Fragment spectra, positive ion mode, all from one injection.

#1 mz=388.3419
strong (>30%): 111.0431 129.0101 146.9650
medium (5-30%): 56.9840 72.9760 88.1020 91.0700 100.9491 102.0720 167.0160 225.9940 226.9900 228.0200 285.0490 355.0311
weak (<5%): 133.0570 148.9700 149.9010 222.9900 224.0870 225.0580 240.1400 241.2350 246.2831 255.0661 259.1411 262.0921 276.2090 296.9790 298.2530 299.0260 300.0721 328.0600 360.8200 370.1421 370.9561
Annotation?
Best ion formula, uncertain: C22H46NO4+. Some main peaks are unassigned, so the spectrum may be mixed. Observed at 49.2 min.

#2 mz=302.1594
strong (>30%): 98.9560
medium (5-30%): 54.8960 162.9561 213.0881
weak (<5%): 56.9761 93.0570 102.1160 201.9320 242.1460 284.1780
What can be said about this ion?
The ion is C14H24NO6+. This scan alone may not settle the call. Some main peaks are unassigned, so the spectrum may be mixed. Observed at 49.2 min.

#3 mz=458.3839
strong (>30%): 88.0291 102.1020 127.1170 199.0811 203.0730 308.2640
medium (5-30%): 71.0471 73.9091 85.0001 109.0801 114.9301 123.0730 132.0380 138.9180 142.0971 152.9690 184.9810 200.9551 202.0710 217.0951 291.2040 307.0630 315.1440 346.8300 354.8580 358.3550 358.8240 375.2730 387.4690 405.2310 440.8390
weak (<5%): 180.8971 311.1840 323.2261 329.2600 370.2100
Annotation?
Unknown. Observed at 49.2 min.

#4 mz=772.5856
strong (>30%): 184.0850
medium (5-30%): 148.9310 221.0760 225.1150 [C15H15NO+•] 239.0491 295.0350 369.0660
weak (<5%): 85.9720 167.0950 299.0520 712.8561
Best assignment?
Best ion formula, uncertain: C43H83NO8P+. Observed at 49.2 min.

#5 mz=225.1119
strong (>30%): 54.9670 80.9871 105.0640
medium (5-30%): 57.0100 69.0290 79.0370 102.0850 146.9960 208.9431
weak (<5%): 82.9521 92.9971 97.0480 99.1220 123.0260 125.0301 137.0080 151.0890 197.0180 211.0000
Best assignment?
The ion is C12H17O4+. This scan alone may not settle the call. Observed at 49.2 min.

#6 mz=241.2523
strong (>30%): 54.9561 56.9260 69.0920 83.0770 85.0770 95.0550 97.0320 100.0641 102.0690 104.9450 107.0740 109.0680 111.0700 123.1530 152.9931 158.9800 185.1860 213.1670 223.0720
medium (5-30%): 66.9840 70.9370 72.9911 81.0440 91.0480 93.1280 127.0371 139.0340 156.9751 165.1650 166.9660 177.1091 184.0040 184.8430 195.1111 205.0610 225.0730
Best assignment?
Unknown. Observed at 49.2 min.

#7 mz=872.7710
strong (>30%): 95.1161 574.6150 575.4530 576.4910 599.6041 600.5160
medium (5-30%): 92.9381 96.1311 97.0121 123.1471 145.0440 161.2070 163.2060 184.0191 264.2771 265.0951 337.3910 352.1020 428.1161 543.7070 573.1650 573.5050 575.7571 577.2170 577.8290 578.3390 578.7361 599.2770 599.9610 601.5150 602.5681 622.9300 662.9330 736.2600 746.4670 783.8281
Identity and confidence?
The ion is C55H102NO6+. Observed at 49.2 min.

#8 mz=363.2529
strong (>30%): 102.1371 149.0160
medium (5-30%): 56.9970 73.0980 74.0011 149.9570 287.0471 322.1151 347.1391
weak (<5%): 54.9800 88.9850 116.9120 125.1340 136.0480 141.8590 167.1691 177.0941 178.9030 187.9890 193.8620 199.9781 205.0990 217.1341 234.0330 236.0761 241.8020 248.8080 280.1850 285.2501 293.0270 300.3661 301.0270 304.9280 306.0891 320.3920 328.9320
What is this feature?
Best ion formula, uncertain: C22H35O4+. Some main peaks are unassigned, so the spectrum may be mixed. Observed at 49.2 min.

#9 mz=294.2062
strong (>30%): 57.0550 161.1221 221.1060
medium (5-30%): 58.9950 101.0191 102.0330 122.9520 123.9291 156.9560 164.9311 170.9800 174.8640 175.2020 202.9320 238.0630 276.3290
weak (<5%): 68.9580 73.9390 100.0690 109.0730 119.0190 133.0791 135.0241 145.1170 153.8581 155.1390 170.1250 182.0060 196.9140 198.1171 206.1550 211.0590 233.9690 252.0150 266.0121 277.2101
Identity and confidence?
Best ion formula, uncertain: C17H28NO3+. Observed at 49.2 min.

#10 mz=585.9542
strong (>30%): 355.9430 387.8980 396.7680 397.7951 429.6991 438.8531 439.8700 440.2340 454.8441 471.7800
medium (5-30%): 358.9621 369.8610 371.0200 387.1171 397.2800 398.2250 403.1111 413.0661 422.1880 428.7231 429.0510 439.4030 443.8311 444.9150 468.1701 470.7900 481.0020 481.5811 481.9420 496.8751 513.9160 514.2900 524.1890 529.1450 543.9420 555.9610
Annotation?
Likely inorganic or metal-containing ion. Observed at 49.2 min.

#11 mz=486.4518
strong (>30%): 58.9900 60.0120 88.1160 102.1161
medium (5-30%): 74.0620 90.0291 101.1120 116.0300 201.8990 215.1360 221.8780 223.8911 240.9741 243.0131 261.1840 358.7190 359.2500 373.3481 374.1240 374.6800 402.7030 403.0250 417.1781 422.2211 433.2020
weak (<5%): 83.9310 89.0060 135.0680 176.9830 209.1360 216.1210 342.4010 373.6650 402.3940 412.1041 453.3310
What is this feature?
Best ion formula, uncertain: C29H60NO4+. Some main peaks are unassigned, so the spectrum may be mixed. Observed at 49.2 min.

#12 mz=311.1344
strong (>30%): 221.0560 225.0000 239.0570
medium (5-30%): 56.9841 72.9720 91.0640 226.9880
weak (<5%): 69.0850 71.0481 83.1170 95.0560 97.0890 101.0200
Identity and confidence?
Likely siloxane background ion. This scan alone may not settle the call. Observed at 49.2 min.

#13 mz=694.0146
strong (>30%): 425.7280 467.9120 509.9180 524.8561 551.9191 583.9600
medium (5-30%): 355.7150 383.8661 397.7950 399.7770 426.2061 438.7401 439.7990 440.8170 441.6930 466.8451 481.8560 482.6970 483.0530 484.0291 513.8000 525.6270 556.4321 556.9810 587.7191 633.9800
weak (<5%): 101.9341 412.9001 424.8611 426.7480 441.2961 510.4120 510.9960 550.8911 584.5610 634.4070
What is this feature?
Likely inorganic or metal-containing ion. Observed at 49.2 min.

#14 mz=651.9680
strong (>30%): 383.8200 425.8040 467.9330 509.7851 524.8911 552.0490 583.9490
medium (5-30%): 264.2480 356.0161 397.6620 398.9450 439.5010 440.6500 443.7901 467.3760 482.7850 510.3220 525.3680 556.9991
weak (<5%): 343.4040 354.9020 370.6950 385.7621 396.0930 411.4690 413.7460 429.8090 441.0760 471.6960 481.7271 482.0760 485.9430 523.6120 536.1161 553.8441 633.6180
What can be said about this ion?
Likely inorganic or metal-containing ion. Observed at 49.2 min.

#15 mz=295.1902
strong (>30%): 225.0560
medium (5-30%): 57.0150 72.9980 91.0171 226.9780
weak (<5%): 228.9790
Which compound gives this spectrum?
Best ion formula, uncertain: C17H27O4+. Another ion of the same compound would help confirm this. Some main peaks are unassigned, so the spectrum may be mixed. Observed at 49.2 min.

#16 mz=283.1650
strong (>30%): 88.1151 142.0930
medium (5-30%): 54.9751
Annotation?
Best ion formula, uncertain: C14H23N2O4+. This scan alone may not settle the call. Some main peaks are unassigned, so the spectrum may be mixed. Observed at 49.2 min.

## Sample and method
Species: Homo sapiens
MS platform: Orbitrap Eclipse
Sample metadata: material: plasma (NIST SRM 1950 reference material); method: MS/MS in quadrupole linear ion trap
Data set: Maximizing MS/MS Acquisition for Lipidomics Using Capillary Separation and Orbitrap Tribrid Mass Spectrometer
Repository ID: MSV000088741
